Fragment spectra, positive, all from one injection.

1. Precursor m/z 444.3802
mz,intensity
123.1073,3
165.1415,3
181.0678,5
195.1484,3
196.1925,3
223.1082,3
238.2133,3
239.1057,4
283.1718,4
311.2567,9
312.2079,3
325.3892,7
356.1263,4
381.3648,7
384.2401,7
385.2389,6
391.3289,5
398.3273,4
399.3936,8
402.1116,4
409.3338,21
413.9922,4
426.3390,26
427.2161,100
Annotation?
Reads as siloxane background ion. A better scan would help confirm this. Confidence 0.93. RT = 9.9 min

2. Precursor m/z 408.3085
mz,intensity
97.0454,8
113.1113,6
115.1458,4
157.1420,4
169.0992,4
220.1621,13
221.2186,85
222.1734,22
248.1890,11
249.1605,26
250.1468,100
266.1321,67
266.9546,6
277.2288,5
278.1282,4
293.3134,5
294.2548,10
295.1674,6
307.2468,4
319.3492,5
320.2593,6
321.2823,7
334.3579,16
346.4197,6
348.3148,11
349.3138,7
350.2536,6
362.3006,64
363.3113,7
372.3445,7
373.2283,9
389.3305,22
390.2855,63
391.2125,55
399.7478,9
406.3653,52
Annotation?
Best ion formula, uncertain: C22H43NNaO4+. This ion alone may not settle the call. RT = 9.9 min

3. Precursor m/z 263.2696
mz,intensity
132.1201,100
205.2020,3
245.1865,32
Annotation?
Best ion formula, uncertain: C14H35N2O2+. A better scan would help confirm this. Much of the strong signal is not assigned to this ion. RT = 10.0 min

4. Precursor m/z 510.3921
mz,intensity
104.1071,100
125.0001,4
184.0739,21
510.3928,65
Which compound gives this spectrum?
Likely the lipid LPC O-18:0 (C26H56NO6P, [M+H]+). Confidence 0.75. RT = 10.1 min

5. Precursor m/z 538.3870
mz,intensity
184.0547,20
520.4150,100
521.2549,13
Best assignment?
Best ion formula, uncertain: C27H57NO7P+. A better scan would help confirm this. Much of the strong signal is not assigned to this ion. RT = 10.2 min

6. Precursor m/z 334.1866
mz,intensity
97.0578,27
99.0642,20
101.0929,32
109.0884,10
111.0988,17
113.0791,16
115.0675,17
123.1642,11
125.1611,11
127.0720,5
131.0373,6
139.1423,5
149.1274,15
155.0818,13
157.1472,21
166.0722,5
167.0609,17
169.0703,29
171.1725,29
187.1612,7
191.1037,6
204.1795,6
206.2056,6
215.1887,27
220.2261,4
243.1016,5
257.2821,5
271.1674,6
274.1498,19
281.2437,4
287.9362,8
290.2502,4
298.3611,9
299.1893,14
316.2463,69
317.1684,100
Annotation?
Composition C15H28NO7+; not identified further. A better scan would help confirm this. RT = 10.2 min

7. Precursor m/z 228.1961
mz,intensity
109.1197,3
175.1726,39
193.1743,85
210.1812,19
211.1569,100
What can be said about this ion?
Best ion formula, uncertain: C13H26NO2+. A better scan would help confirm this. Much of the strong signal is not assigned to this ion. RT = 10.4 min

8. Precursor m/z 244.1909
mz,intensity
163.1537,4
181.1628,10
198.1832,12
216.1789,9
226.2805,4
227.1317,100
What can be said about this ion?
Best ion formula, uncertain: C13H26NO3+. Much of the strong signal is not assigned to this ion. RT = 10.4 min

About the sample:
MS platform: LTQ Velos ETD
Study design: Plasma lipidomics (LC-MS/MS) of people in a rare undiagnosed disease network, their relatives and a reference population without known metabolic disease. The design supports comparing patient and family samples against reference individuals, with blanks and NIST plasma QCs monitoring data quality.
Run type: pooled QC
Method: LC-MS/MS lipidomics positive mode
Data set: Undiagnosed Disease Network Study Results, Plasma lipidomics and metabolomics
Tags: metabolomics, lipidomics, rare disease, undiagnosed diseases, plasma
